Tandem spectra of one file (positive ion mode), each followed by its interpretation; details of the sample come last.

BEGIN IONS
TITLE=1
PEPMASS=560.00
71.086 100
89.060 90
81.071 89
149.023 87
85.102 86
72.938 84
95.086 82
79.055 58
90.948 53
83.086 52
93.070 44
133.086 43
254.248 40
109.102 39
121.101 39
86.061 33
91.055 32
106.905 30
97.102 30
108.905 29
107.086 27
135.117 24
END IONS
Small ions: 135.117 C10H15+, 121.101 C9H13+, 109.102 C8H13+, 107.086 C8H11+, 97.102 C7H13+, 95.086 C7H11+, 93.070 C7H9+, 91.055 C7H7+, 89.060 C4H9O2+, 86.061 C4H8NO+, 85.102 C6H13+, 83.086 C6H11+, 81.071 C6H9+, 79.055 C6H7+, 71.086 C5H11+. Often a marker: 91.055 (benzyl or tropylium), 89.060 (polyethylene glycol unit); isomers are possible. RT 41.8 min.

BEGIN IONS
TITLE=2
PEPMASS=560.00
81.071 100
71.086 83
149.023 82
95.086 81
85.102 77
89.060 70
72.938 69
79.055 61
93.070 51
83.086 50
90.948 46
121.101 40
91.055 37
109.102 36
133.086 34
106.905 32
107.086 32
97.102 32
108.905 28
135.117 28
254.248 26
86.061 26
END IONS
Small ions: 135.117 C10H15+, 121.101 C9H13+, 109.102 C8H13+, 107.086 C8H11+, 97.102 C7H13+, 95.086 C7H11+, 93.070 C7H9+, 91.055 C7H7+, 89.060 C4H9O2+, 86.061 C4H8NO+, 85.102 C6H13+, 83.086 C6H11+, 81.071 C6H9+, 79.055 C6H7+, 71.086 C5H11+. Often a marker: 91.055 (benzyl or tropylium), 89.060 (polyethylene glycol unit); isomers are possible. RT 41.8 min.

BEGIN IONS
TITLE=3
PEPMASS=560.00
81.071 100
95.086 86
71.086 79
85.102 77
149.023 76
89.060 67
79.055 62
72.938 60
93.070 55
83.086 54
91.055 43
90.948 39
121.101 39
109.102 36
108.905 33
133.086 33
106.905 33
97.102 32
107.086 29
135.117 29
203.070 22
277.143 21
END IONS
Small ions: 135.117 C10H15+, 121.101 C9H13+, 109.102 C8H13+, 107.086 C8H11+, 97.102 C7H13+, 95.086 C7H11+, 93.070 C7H9+, 91.055 C7H7+, 89.060 C4H9O2+, 85.102 C6H13+, 83.086 C6H11+, 81.071 C6H9+, 79.055 C6H7+, 71.086 C5H11+. Often a marker: 91.055 (benzyl or tropylium), 89.060 (polyethylene glycol unit); isomers are possible. RT 41.8 min.

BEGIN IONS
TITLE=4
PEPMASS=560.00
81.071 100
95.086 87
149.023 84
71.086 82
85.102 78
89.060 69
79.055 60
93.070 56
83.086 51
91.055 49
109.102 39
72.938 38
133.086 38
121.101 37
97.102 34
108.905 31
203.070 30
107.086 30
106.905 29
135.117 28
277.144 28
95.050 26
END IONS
Small ions: 135.117 C10H15+, 121.101 C9H13+, 109.102 C8H13+, 107.086 C8H11+, 97.102 C7H13+, 95.086 C7H11+, 95.050 C6H7O+, 93.070 C7H9+, 91.055 C7H7+, 89.060 C4H9O2+, 85.102 C6H13+, 83.086 C6H11+, 81.071 C6H9+, 79.055 C6H7+, 71.086 C5H11+. Often a marker: 91.055 (benzyl or tropylium), 89.060 (polyethylene glycol unit); isomers are possible. RT 41.9 min.

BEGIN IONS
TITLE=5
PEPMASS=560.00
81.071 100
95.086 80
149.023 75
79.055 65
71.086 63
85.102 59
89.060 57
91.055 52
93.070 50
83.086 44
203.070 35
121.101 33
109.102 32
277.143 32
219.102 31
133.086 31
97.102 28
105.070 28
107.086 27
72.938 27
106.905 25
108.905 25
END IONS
Small ions: 121.101 C9H13+, 109.102 C8H13+, 107.086 C8H11+, 105.070 C8H9+, 97.102 C7H13+, 95.086 C7H11+, 93.070 C7H9+, 91.055 C7H7+, 89.060 C4H9O2+, 85.102 C6H13+, 83.086 C6H11+, 81.071 C6H9+, 79.055 C6H7+, 71.086 C5H11+. Often a marker: 91.055 (benzyl or tropylium), 89.060 (polyethylene glycol unit); isomers are possible. RT 41.9 min.

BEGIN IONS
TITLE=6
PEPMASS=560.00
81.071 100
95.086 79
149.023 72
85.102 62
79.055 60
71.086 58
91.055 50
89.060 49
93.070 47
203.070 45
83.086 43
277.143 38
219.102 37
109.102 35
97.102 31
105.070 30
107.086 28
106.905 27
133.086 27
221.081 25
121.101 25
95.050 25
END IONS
Small ions: 121.101 C9H13+, 109.102 C8H13+, 107.086 C8H11+, 105.070 C8H9+, 97.102 C7H13+, 95.086 C7H11+, 95.050 C6H7O+, 93.070 C7H9+, 91.055 C7H7+, 89.060 C4H9O2+, 85.102 C6H13+, 83.086 C6H11+, 81.071 C6H9+, 79.055 C6H7+, 71.086 C5H11+. Often a marker: 91.055 (benzyl or tropylium), 89.060 (polyethylene glycol unit); isomers are possible. RT 41.9 min.

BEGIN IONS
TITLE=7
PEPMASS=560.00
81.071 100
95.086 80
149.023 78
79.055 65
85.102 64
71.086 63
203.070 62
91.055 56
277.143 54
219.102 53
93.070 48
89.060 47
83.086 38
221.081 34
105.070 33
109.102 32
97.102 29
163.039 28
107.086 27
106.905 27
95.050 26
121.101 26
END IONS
Small ions: 121.101 C9H13+, 109.102 C8H13+, 107.086 C8H11+, 105.070 C8H9+, 97.102 C7H13+, 95.086 C7H11+, 95.050 C6H7O+, 93.070 C7H9+, 91.055 C7H7+, 89.060 C4H9O2+, 85.102 C6H13+, 83.086 C6H11+, 81.071 C6H9+, 79.055 C6H7+, 71.086 C5H11+. Often a marker: 91.055 (benzyl or tropylium), 89.060 (polyethylene glycol unit); isomers are possible. RT 41.9 min.

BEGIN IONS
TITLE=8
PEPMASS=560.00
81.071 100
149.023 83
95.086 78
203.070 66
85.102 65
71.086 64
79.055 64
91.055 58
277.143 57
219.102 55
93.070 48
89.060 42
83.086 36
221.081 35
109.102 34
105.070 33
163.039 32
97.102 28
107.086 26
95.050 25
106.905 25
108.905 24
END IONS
Small ions: 109.102 C8H13+, 107.086 C8H11+, 105.070 C8H9+, 97.102 C7H13+, 95.086 C7H11+, 95.050 C6H7O+, 93.070 C7H9+, 91.055 C7H7+, 89.060 C4H9O2+, 85.102 C6H13+, 83.086 C6H11+, 81.071 C6H9+, 79.055 C6H7+, 71.086 C5H11+. Often a marker: 91.055 (benzyl or tropylium), 89.060 (polyethylene glycol unit); isomers are possible. RT 41.9 min.

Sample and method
MS platform: Q Exactive
Sample metadata: material: sewage sludge
Study: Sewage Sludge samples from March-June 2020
